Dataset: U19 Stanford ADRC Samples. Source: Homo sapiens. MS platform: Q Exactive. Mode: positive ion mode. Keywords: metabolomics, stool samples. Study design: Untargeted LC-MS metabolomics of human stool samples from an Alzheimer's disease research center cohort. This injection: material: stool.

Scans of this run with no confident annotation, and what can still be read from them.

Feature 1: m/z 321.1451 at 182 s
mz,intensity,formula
81.0701,6,C6H9+
86.0966,7,C5H12N+
93.0700,6,C7H9+
95.0856,6,C7H11+
97.0650,10,C6H9O+
99.0442,6,C5H7O2+
105.0701,6,C8H9+
123.0418,11,
124.0761,7,C7H10NO+
146.0604,7,C9H8NO+
151.0482,7,
164.0708,8,C9H10NO2+
243.1132,22,C14H15N2O2+
257.1286,15,C15H17N2O2+
258.1125,26,C15H16NO3+
278.1361,7,
285.1235,100,C16H17N2O3+
286.1266,18,
303.1340,19,C16H19N2O4+
304.1187,11,C16H18NO5+
304.1913,14,
306.1319,16,
ID: Best ion formula, uncertain: C16H21N2O5+. A better scan would help confirm this. (p = 0.79)

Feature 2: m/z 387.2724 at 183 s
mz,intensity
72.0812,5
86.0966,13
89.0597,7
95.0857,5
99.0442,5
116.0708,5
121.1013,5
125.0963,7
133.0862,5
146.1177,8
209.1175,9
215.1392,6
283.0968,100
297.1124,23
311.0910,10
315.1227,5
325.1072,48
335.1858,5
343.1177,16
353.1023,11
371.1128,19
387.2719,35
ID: Low-mass fragments fit 146.1177 C7H16NO2+, 133.0862 C6H13O3+, 125.0963 C8H13O+, 95.0857 C7H11+, 89.0597 C4H9O2+, 86.0966 C5H12N+. No confident formula. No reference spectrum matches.

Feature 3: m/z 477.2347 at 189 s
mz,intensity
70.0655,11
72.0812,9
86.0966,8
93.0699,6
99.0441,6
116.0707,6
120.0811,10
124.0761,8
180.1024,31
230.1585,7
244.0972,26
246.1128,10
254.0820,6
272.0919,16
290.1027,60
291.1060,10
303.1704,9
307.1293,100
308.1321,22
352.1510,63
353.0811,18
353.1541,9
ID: Low-mass fragments fit 124.0761 C7H10NO+, 120.0811 C8H10N+, 116.0707 C5H10NO2+, 99.0441 C5H7O2+, 93.0699 C7H9+, 86.0966 C5H12N+, 72.0812 C4H10N+, 70.0655 C4H8N+. Ranked ion formulas (unconfirmed): C23H33N4O7+, score 0.18. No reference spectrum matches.
